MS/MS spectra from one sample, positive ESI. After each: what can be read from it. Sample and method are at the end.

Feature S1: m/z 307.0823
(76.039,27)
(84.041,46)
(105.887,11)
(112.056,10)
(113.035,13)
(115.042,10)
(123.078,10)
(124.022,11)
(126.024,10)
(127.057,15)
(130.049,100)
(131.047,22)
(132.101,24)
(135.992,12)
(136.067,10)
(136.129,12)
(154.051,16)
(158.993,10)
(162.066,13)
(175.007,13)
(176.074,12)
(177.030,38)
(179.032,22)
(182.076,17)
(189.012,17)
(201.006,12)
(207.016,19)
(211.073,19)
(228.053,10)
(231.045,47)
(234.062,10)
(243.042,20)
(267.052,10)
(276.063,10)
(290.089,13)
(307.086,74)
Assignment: Low-mass fragments fit 76.039 C2H6NO2+. No formula scored well. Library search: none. Retention time: 0.4 min.

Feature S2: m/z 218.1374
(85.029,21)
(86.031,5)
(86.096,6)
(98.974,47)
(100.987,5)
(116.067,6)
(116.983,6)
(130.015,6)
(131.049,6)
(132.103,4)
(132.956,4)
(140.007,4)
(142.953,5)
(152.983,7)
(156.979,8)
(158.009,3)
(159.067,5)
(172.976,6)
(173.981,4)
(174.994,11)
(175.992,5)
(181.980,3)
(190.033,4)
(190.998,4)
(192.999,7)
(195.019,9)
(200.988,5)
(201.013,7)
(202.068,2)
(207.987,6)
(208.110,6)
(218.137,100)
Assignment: Tentative composition C10H20NO4+. Retention time: 0.5 min.

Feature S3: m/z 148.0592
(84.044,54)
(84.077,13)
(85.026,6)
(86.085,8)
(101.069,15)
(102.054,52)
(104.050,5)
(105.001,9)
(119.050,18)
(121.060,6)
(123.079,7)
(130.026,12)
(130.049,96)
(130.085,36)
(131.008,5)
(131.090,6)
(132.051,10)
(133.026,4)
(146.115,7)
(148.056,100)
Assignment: Precursor loses H2O to 130.049, CH2O2 to 102.054, CH2O2 + H2O to 84.044. Low-mass fragments fit 130.049 C5H8NO3+, 102.054 C4H8NO2+, 84.044 C4H6NO+. No formula scored well. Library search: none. Retention time: 0.5 min.

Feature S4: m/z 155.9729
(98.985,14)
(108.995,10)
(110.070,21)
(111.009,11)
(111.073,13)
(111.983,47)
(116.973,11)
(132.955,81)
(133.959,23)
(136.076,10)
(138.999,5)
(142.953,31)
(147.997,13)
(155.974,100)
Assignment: Precursor loses CO2 to 111.983. No formula scored well. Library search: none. Retention time: 0.5 min.

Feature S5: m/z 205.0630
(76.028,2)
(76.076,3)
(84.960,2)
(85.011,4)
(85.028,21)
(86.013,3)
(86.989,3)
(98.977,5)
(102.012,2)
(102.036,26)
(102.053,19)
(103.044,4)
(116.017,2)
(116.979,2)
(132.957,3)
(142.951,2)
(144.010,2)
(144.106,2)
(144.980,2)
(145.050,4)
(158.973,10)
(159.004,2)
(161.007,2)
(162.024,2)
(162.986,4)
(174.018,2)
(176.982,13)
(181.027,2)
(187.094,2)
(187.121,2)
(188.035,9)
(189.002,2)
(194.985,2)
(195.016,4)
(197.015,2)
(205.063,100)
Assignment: Ion C7H13N2O3S+, likely [M+H]+ of C7H12N2O3S; structure open. This scan alone may not settle the call. Estimated probability 0.80. Retention time: 0.6 min.
Peaks: 205.063 = precursor; 188.035 = C7H10NO3S+ (loss of NH3); 144.010 = C5H6NO2S+ (loss of C2H7NO); 102.036 = C4H8NS+; 86.989 = C3H3OS+; 85.028 = C4H5O2+; 85.011 = C4H5S+; 76.076 = C3H10NO+
Candidates for C7H12N2O3S [M+H]+, with the chance of each: 2-[(2-methyl-1,3-thiazolidine-4-carbonyl)amino]acetic acid, CC1NC(C(=O)NCC(=O)O)CS1 0.27; other 0.73

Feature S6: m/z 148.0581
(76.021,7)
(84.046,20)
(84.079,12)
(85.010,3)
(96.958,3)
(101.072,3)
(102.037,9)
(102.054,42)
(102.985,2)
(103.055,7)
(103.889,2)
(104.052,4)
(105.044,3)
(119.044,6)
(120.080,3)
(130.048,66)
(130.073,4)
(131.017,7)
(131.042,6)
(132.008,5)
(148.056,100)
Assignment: Precursor loses H2O to 130.048. Low-mass fragments fit 102.054 C4H8NO2+. No formula scored well. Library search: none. Retention time: 0.5 min.

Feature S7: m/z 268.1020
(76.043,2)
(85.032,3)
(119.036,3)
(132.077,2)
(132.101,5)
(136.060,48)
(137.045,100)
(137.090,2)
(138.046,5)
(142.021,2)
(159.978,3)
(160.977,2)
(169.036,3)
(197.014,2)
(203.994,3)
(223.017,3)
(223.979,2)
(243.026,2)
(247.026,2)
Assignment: Ion C10H14N5O4+, likely [M+H]+ of C10H13N5O4; structure open. This scan alone may not settle the call. Estimated probability 0.80. Retention time: 0.5 min.
Peaks: 137.045 = C5H5N4O+; 136.060 = C5H6N5+
Candidates for C10H13N5O4 [M+H]+, with the chance of each: Adenosine, Nc1ncnc2c1ncn2C1OC(CO)C(O)C1O 0.30; other 0.70

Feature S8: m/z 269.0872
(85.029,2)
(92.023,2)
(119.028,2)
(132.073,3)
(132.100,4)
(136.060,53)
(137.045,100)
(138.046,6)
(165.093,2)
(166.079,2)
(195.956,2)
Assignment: [M+H]+ of C10H12N4O5, probably Inosine, O=c1nc[nH]c2c1ncn2C1OC(CO)C(O)C1O. Estimated probability 0.88. Retention time: 0.5 min.
Peaks: 137.045 = C5H5N4O+; 136.060 = C4H10NO4+
Candidates for C10H12N4O5 [M+H]+, with the chance of each: Inosine, O=c1nc[nH]c2c1ncn2C1OC(CO)C(O)C1O 0.88; other 0.12

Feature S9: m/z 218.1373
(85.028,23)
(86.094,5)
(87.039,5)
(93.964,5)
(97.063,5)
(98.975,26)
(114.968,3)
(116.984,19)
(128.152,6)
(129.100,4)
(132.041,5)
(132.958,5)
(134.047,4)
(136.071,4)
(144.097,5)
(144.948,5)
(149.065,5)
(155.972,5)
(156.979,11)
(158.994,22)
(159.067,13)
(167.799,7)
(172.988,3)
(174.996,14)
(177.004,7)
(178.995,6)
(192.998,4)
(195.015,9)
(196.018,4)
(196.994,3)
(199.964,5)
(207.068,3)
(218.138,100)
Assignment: Ion formula C10H20NO4+; adduct and structure open. This scan alone may not settle the call. Retention time: 0.5 min.

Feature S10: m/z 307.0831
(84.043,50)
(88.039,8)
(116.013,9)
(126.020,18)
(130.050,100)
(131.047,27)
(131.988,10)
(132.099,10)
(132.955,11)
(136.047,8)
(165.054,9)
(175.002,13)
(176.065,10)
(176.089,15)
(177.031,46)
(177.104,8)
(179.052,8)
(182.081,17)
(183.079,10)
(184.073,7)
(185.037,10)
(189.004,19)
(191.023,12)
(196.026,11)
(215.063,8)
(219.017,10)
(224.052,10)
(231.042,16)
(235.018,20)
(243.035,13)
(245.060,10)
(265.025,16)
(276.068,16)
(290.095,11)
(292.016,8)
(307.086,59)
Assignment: Low-mass fragments fit 88.039 C3H6NO2+, 84.043 C4H6NO+. Ranked ion formulas (unconfirmed): C15H16ClN2O3+ (score 0.09, explains 75%). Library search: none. Retention time: 0.4 min.

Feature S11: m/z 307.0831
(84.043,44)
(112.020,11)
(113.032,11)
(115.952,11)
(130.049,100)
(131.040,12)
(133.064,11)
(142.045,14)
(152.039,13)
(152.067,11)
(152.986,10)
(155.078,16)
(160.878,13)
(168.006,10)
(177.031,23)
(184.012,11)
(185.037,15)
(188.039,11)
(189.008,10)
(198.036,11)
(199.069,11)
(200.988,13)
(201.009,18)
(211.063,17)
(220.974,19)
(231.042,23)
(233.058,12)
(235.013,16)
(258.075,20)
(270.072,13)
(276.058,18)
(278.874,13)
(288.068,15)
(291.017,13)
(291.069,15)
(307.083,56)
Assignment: Low-mass fragments fit 113.032 C4H5N2O2+. No formula scored well. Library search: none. Retention time: 0.5 min.

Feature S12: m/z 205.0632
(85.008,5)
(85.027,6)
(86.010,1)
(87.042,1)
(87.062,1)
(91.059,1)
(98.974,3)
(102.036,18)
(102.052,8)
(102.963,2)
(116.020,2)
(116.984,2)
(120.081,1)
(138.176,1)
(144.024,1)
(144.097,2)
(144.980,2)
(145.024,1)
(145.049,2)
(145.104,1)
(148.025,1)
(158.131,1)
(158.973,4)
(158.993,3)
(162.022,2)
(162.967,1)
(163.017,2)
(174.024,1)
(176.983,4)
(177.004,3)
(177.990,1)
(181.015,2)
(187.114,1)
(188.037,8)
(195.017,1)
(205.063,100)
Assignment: Ion formula C7H13N2O3S+; adduct and structure open. This scan alone may not settle the call. Retention time: 0.6 min.

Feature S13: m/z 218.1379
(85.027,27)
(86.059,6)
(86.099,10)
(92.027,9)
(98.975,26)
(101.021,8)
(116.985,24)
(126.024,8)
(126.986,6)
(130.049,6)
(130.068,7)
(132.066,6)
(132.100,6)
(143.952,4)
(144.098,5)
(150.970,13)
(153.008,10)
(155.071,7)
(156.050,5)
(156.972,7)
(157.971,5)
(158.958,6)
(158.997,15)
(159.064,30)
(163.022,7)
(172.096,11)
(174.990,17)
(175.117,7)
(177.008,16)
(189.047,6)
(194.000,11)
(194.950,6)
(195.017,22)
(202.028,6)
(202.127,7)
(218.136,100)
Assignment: Ion formula C10H20NO4+; adduct and structure open. Retention time: 0.5 min.

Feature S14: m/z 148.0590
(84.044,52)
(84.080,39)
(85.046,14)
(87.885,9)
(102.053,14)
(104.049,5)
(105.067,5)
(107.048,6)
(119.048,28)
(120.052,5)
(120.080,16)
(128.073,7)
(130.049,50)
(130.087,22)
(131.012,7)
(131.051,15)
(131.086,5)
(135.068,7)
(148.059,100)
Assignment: Ion formula C5H10NO4+; adduct and structure open. This scan alone may not settle the call. Retention time: 0.6 min.

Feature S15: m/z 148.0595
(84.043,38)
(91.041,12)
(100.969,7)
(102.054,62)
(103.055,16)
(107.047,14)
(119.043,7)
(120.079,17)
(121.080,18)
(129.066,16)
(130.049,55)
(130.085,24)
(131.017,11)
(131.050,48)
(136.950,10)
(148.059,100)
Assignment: [M+H]+ of C5H9NO4, probably glutamic acid, NC(CCC(=O)O)C(=O)O. Retention time: 0.6 min.

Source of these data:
Sample origin: Mus musculus
MS platform: Bruker impact HD (Q-TOF)
Time: embryonic day 15.5
Study: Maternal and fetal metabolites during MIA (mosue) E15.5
